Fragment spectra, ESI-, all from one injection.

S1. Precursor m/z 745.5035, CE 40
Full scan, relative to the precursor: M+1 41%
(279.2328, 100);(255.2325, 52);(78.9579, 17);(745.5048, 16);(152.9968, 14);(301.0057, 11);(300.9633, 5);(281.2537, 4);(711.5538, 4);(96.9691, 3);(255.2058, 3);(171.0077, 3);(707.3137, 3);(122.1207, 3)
The ion is C40H74O10P-. This scan alone may not settle the call. RT = 9.8 min

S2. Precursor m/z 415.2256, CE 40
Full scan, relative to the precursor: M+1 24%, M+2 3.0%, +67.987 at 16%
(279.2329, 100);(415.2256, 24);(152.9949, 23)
Tentative composition C21H36O6P-. Another ion of the same compound would help confirm this. RT = 9.8 min

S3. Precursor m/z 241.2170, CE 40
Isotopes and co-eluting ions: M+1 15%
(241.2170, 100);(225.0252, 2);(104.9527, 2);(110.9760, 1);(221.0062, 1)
The ion is C15H29O2-. RT = 9.8 min

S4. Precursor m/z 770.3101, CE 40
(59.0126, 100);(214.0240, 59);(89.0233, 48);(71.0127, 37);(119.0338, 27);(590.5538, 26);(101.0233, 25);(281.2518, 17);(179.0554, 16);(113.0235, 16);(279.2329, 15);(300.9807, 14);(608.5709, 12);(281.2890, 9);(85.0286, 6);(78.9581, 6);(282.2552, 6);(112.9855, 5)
No confident match or formula. The spectrum may be mixed. RT = 9.8 min

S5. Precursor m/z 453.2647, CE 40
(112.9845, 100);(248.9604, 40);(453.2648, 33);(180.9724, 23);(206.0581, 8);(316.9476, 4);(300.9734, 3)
C28H37O5-; most likely C28H38O5 as [M-H]-. No structure assigned. Much of the strong signal is not assigned to this ion. The spectrum may be mixed. RT = 9.6 min

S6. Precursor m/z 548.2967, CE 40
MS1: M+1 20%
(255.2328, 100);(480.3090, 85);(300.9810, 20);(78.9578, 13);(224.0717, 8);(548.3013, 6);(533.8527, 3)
Tentative composition C24H48NNaO9P-. Another ion of the same compound would help confirm this. RT = 9.6 min

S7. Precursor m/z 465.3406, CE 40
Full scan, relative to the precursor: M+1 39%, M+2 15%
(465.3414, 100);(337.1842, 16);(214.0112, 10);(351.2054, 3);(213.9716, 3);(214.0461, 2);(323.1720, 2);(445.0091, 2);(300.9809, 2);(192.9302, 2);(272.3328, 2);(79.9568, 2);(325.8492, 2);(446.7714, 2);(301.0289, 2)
Tentative composition C28H47O5-. The selected precursor is its M+2 isotope peak. RT = 9.8 min

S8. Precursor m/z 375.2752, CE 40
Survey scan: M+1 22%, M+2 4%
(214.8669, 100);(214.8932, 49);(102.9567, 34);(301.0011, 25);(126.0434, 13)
Tentative composition C20H39O6-. Much of the strong signal is not assigned to this ion. RT = 9.8 min

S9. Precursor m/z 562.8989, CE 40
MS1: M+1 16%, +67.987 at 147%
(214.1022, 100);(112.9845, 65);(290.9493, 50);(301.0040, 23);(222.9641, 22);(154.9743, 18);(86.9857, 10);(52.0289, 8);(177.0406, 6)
Reads as inorganic or metal-containing ion. Estimated probability 0.80. RT = 9.7 min

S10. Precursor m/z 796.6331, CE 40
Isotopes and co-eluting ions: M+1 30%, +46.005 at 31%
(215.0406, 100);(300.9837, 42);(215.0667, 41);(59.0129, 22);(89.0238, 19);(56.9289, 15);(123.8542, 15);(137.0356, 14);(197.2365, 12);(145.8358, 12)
Unknown. RT = 9.7 min

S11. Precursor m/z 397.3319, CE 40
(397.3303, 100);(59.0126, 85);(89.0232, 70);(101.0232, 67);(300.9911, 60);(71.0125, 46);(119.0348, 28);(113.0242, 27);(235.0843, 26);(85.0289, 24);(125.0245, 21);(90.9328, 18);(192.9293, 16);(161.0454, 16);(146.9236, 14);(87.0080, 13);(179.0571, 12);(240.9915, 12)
Unassigned. The spectrum may be mixed. RT = 9.7 min

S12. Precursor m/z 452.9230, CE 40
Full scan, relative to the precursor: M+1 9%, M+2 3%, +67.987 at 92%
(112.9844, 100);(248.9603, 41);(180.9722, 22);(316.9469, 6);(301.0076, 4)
Reads as inorganic or metal-containing ion. Estimated probability 0.80. RT = 9.8 min

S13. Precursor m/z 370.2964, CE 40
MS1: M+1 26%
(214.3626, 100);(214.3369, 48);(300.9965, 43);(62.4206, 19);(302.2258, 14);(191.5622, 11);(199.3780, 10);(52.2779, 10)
Tentative composition C21H40NO4-. Another ion of the same compound would help confirm this. Much of the strong signal is not assigned to this ion. RT = 9.8 min

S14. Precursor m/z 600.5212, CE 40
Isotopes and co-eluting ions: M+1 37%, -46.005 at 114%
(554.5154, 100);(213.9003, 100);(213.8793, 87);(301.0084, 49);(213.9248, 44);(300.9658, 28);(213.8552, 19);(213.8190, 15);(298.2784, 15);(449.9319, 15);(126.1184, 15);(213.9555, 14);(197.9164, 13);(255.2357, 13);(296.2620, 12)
Tentative composition C35H70NO6-. Much of the strong signal is not assigned to this ion. RT = 9.8 min

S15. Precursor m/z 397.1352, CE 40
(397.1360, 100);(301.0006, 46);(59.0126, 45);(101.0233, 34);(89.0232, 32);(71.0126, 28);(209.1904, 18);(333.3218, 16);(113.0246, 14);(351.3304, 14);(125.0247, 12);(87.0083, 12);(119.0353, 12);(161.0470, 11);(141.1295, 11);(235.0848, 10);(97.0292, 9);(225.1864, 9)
C15H25O12-; most likely C15H26O12 as [M-H]-. No structure assigned. Class: Organooxygen compounds. Estimated probability 0.80. The spectrum may be mixed. RT = 9.6 min.
Annotated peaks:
  59.0126 = C2H3O2-
  71.0126 = C3H3O2-
  87.0083 = C3H3O3-
  89.0232 = C3H5O3-
  97.0292 = C5H5O2-
  101.0233 = C4H5O3-
  113.0246 = C5H5O3-
  397.1360 = C15H25O12- (precursor)

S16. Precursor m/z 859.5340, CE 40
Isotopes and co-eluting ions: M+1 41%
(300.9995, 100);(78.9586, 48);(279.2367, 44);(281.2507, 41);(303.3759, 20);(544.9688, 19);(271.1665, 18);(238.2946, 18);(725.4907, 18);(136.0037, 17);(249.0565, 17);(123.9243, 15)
Tentative composition C45H80O13P-. RT = 9.8 min

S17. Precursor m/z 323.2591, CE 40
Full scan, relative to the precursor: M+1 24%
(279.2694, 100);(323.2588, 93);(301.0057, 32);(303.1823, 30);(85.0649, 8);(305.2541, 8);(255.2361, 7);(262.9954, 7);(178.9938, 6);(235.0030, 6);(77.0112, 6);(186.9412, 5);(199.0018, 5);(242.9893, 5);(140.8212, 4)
Tentative composition C20H35O3-. This scan alone may not settle the call. RT = 9.6 min

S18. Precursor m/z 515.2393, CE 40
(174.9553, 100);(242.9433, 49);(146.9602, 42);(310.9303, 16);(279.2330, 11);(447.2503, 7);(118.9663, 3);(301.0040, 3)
Tentative composition C23H41NaO9P-. Another ion of the same compound would help confirm this. Estimated probability 0.70. The spectrum may be mixed. RT = 9.8 min.
Annotated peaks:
  447.2503 = C22H40O7P- (loss of CHNaO2)

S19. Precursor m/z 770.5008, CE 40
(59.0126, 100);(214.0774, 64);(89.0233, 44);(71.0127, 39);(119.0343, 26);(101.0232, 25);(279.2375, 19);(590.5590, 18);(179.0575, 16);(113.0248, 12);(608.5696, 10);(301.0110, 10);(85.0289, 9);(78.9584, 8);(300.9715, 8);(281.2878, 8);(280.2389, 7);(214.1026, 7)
Unknown. The spectrum may be mixed. RT = 9.6 min

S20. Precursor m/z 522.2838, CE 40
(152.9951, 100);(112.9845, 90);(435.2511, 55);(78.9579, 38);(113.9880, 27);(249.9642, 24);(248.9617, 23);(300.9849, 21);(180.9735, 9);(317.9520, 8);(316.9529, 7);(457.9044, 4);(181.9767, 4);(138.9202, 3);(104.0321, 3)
The ion is C24H45NO9P-. The spectrum may be mixed. RT = 9.6 min

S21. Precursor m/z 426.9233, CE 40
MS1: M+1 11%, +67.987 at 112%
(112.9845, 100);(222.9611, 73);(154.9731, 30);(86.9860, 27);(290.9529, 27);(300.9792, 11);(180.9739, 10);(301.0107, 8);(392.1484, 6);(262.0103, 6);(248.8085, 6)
Reads as inorganic or metal-containing ion. Estimated probability 0.80. RT = 9.8 min

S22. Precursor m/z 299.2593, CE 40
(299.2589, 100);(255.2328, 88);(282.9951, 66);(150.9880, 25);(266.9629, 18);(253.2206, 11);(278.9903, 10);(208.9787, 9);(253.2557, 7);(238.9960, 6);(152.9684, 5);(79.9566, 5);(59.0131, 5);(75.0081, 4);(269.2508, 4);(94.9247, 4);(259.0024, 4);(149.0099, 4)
Tentative composition C18H35O3-. The spectrum may be mixed. RT = 9.8 min

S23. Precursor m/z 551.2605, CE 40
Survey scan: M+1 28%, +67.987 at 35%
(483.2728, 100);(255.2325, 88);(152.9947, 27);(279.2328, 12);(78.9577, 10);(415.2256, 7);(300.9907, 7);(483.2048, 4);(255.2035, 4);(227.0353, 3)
Tentative composition C23H45NaO11P-. Another ion of the same compound would help confirm this. RT = 9.8 min

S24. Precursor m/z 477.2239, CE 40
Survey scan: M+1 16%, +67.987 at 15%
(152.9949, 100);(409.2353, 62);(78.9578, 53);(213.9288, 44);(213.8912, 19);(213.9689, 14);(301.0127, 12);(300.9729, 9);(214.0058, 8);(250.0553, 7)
A weak lead: LPA 16:0, C19H39O7P, [M-H+HCOONa]-. Another ion of the same compound would help confirm this. Estimated probability 0.57. RT = 9.8 min.
Annotated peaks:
  78.9578 = O3P-

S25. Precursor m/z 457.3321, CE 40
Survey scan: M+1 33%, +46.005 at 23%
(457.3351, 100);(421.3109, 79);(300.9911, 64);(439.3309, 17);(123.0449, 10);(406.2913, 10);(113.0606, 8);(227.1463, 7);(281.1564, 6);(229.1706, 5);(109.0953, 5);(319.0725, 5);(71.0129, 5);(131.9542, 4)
No confident match or formula. RT = 9.6 min

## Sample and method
Organism: Triticum aestivum
Acquired on: Thermo Q Exactive HF-X Orbitrap
Method: negative polarity, C18
Strain: Zhengmai 7698
Extract: 80% methanol
Material: grain
Sample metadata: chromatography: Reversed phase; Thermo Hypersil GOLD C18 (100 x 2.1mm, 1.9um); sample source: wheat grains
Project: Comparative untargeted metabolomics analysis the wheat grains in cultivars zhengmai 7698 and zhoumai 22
